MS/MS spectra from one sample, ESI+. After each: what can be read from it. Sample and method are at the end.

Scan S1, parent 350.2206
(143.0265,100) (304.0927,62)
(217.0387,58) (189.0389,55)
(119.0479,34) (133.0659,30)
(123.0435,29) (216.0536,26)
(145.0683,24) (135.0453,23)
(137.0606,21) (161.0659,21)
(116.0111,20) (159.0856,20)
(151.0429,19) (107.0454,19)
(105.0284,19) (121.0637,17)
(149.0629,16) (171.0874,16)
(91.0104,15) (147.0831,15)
Unassigned. Retention 174 s.

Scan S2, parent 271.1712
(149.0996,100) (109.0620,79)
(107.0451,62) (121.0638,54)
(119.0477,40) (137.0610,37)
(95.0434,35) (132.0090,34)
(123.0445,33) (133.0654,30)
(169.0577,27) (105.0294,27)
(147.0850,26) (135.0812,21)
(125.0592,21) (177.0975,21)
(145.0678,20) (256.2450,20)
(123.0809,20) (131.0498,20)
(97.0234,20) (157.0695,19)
By mass alone: 125.0592 C7H9O2+, 123.0809 C8H11O+. Retention 176 s.

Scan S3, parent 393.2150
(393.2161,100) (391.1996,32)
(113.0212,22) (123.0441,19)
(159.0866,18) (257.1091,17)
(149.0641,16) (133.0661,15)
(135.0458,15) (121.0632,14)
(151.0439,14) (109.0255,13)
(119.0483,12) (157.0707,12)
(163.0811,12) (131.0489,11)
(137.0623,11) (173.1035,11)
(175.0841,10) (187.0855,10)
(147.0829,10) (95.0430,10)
By mass alone: 173.1035 C6H13N4O2+. Retention 176 s.

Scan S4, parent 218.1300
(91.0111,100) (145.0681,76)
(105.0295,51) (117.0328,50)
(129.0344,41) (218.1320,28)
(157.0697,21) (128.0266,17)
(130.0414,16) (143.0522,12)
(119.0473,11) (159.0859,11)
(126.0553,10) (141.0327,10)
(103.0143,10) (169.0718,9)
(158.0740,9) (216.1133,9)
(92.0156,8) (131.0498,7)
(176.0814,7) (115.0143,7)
No confident match or formula. Retention 177 s.

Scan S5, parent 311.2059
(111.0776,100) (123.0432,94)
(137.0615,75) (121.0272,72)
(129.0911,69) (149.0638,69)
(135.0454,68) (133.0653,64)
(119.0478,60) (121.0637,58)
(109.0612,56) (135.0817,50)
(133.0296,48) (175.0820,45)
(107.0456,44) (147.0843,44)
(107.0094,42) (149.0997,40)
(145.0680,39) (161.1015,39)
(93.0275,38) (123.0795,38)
By mass alone: 129.0911 C7H13O2+. Retention 179 s.

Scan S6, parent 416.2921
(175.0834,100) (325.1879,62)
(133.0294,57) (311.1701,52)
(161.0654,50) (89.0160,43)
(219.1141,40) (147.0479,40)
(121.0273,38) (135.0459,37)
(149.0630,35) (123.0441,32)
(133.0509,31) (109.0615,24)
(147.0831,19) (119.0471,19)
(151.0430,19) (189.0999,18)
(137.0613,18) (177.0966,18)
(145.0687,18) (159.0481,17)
By mass alone: 133.0509 C6H5N4+. Retention 185 s.

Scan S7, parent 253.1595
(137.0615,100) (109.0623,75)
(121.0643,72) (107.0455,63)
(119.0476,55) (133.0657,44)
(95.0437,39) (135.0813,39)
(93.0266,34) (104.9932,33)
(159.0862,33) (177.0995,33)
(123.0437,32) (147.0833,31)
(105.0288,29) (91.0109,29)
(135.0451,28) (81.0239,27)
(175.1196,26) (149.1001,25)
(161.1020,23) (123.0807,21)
By mass alone: 123.0807 C8H11O+, 121.0643 C8H9O+. Retention 186 s.

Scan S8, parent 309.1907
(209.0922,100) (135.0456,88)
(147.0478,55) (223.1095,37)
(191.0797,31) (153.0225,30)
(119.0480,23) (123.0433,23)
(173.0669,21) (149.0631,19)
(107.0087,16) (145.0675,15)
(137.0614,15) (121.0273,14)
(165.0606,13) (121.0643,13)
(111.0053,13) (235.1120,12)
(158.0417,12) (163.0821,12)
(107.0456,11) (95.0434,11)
No confident match or formula. Retention 188 s.

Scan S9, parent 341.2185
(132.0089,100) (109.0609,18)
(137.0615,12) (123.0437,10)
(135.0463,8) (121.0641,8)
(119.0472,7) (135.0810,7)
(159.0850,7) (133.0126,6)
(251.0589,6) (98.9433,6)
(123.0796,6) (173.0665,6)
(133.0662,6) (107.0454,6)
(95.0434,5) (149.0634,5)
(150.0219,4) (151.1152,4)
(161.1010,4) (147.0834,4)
By mass alone: 135.0810 C9H11O+. Retention 189 s.

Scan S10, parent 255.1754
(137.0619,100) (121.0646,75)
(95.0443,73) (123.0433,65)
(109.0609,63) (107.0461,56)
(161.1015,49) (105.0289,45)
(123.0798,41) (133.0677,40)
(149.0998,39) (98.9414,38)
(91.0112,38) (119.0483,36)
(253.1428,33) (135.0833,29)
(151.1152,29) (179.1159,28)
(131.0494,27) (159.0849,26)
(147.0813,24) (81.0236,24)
By mass alone: 121.0646 C8H9O+. Retention 191 s.

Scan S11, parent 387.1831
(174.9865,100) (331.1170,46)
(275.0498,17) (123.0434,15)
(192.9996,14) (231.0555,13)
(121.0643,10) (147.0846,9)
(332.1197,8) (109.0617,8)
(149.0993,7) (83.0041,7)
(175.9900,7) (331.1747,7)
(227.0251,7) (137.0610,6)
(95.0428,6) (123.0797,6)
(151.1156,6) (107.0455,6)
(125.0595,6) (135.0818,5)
By mass alone: 125.0595 C7H9O2+, 121.0643 C8H9O+. Retention 192 s.

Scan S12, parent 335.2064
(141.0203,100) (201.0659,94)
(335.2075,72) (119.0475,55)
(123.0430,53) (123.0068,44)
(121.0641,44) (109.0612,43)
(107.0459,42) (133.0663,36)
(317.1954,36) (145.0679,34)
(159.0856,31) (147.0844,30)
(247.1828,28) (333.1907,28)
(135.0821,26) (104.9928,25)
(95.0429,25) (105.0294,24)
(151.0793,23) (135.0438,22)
Losses from the precursor: H2O to 317.1954. Retention 194 s.

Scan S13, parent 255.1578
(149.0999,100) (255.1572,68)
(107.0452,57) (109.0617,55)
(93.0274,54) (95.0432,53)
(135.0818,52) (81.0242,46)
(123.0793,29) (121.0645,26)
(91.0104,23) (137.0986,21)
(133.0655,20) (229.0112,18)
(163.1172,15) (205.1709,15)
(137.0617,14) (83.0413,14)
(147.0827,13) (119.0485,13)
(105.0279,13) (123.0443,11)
By mass alone: 121.0645 C8H9O+. Retention 196 s.

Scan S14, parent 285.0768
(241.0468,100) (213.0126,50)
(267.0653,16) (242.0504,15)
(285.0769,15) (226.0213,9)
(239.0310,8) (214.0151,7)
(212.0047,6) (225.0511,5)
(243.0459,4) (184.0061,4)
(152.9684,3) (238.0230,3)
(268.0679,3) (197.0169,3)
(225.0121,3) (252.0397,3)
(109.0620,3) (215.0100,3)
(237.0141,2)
Tentative composition C16H13O5+. A better scan would help confirm this. Some main peaks are unassigned, so the spectrum may be mixed. Retention 197 s.

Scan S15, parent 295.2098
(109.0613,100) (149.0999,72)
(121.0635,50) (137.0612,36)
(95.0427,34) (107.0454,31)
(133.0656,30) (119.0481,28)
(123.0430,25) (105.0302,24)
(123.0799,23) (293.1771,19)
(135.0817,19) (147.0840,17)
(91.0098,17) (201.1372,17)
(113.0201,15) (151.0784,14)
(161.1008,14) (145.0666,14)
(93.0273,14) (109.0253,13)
Not annotated. Retention 204 s.

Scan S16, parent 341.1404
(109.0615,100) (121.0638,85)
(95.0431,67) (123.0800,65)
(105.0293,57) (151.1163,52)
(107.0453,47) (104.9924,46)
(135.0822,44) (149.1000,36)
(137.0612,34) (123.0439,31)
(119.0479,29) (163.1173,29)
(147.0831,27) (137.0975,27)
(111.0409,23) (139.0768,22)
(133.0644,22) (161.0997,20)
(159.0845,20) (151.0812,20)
By mass alone: 133.0644 C9H9O+, 123.0800 C8H11O+. Retention 204 s.

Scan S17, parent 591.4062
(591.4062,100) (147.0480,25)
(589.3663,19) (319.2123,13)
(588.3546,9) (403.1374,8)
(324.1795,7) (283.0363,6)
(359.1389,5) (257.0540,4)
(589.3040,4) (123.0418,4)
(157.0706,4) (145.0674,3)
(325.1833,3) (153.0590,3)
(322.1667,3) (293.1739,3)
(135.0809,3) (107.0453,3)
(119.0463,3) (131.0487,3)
By mass alone: 135.0809 C9H11O+, 131.0487 C9H7O+. Retention 206 s.

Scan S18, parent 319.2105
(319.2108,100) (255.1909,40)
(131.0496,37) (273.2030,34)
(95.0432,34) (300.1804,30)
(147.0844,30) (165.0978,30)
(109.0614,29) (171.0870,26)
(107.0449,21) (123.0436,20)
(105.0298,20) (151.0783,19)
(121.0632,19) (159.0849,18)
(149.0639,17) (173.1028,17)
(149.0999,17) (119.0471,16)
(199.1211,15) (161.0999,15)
By mass alone: 173.1028 C6H13N4O2+. Retention 207 s.

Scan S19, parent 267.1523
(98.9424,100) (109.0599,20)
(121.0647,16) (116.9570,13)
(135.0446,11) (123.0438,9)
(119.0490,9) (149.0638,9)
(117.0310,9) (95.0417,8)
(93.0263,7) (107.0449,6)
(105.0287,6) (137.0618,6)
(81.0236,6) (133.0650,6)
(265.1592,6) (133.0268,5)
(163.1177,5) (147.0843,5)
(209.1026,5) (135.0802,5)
By mass alone: 121.0647 C8H9O+. Retention 208 s.

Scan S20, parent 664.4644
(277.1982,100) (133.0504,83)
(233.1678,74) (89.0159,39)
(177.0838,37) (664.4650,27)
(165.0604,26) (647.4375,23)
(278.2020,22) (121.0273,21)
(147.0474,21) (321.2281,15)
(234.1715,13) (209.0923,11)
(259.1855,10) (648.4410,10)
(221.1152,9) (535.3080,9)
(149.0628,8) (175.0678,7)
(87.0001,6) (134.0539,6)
Losses from the precursor: NH3 to 647.4375. By mass alone: 133.0504 C6H5N4+. Retention 209 s.

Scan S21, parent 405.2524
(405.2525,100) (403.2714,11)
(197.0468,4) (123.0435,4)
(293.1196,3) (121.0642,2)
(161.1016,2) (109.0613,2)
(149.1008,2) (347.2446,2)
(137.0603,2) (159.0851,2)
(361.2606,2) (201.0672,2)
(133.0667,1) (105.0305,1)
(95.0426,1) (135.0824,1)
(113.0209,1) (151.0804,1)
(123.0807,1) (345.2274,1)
By mass alone: 137.0603 C8H9O2+, 123.0807 C8H11O+. Retention 212 s.

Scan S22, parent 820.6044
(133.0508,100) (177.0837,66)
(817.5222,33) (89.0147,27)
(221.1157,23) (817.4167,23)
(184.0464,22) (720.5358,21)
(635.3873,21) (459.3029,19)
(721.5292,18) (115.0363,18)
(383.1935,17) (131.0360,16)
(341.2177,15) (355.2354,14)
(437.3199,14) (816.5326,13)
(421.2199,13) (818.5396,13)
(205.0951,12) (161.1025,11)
By mass alone: 133.0508 C6H5N4+. Retention 214 s.

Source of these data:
Species: Pseudo-nitzschia multistriata
Mass spectrometer: impact HD
Preparation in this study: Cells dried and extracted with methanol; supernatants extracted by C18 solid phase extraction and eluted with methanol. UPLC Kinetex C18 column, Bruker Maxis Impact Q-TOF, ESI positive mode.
Material: culture supernatant (exometabolome)
Extract: methanol; C18 solid phase extraction
Dataset: Pseudo-nitzschia multistriata
Keywords: Pseudo-nitzschia, Natural Products, Endometabolome, Exometabolome
MassIVE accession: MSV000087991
